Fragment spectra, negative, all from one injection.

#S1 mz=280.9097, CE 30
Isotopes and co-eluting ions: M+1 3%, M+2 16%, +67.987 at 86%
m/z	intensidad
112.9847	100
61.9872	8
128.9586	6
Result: Likely inorganic or metal-containing ion. Retention 45.5 min.

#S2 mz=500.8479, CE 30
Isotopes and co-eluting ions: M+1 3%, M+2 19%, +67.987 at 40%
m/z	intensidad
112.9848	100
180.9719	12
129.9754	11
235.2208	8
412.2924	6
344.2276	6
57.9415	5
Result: Likely inorganic or metal-containing ion. Retention 46.4 min.

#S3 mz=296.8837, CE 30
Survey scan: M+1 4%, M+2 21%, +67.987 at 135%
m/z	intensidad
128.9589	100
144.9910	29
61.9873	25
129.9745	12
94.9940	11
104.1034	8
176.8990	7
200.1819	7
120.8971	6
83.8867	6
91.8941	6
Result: Likely inorganic or metal-containing ion. Retention 46.6 min.

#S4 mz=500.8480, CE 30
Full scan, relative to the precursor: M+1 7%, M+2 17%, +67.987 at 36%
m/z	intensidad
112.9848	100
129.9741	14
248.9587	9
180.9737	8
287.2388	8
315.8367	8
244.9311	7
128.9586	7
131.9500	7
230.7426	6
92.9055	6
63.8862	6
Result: Likely inorganic or metal-containing ion. Retention 47.1 min.

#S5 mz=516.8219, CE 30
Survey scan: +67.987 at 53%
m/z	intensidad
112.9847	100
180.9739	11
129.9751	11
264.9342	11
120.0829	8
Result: Likely inorganic or metal-containing ion. Retention 46.0 min.

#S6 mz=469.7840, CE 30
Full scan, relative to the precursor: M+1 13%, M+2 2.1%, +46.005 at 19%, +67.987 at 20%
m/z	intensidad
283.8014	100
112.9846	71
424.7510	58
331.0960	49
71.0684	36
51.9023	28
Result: Likely inorganic or metal-containing ion. Retention 46.9 min.

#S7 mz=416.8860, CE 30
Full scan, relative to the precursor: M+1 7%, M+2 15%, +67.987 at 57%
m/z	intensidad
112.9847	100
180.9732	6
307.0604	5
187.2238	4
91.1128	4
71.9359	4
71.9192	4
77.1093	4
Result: Likely inorganic or metal-containing ion. Retention 46.4 min.

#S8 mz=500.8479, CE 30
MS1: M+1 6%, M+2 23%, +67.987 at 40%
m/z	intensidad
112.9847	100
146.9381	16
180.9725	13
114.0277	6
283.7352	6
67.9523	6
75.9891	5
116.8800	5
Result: Likely inorganic or metal-containing ion. Retention 43.6 min.

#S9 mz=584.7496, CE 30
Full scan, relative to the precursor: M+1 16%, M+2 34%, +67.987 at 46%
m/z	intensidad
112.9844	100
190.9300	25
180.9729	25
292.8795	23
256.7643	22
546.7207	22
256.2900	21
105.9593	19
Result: Likely inorganic or metal-containing ion. Retention 45.1 min.

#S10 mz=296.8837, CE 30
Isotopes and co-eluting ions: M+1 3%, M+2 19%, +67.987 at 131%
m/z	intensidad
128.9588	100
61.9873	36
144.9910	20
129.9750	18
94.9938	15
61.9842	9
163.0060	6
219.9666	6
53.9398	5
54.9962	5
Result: Likely inorganic or metal-containing ion. Retention 45.2 min.

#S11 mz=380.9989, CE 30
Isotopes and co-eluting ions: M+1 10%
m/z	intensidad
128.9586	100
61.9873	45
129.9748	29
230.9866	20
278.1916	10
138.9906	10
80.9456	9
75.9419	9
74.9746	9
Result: Likely inorganic or metal-containing ion. Retention 45.5 min.

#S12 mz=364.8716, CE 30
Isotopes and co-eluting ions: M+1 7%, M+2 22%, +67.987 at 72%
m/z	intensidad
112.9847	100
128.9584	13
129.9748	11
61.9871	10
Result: Likely inorganic or metal-containing ion. Retention 46.0 min.

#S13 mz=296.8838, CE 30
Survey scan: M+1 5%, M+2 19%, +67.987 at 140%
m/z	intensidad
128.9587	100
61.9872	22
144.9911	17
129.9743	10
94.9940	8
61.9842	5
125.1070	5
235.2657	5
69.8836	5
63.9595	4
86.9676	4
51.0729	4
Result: Likely inorganic or metal-containing ion. Retention 42.7 min.

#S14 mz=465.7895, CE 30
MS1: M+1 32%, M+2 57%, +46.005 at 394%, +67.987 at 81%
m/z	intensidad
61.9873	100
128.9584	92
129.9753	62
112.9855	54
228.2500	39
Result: Likely inorganic or metal-containing ion. Retention 45.1 min.

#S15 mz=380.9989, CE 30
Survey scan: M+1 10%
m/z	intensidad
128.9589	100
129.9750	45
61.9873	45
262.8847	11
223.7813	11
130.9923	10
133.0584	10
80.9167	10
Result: Likely inorganic or metal-containing ion. Retention 44.5 min.

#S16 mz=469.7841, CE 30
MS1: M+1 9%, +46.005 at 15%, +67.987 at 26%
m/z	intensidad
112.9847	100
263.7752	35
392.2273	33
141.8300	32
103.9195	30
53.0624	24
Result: Likely inorganic or metal-containing ion. Retention 43.8 min.

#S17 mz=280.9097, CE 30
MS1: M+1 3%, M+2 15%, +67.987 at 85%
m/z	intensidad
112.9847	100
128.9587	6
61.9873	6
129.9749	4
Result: Likely inorganic or metal-containing ion. Retention 43.0 min.

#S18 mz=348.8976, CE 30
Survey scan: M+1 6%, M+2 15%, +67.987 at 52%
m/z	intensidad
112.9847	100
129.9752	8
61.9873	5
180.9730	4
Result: Likely inorganic or metal-containing ion. Retention 45.1 min.

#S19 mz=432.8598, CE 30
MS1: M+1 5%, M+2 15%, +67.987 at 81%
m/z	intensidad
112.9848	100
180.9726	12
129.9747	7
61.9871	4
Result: Likely inorganic or metal-containing ion. Retention 42.8 min.

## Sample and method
Organism listed for the study: Reticulitermes speratus
Mass spectrometer: Q Exactive
Sample: isolate: QF_MT548; organism: Reticulitermes speratus; tissue: Queen food
Repository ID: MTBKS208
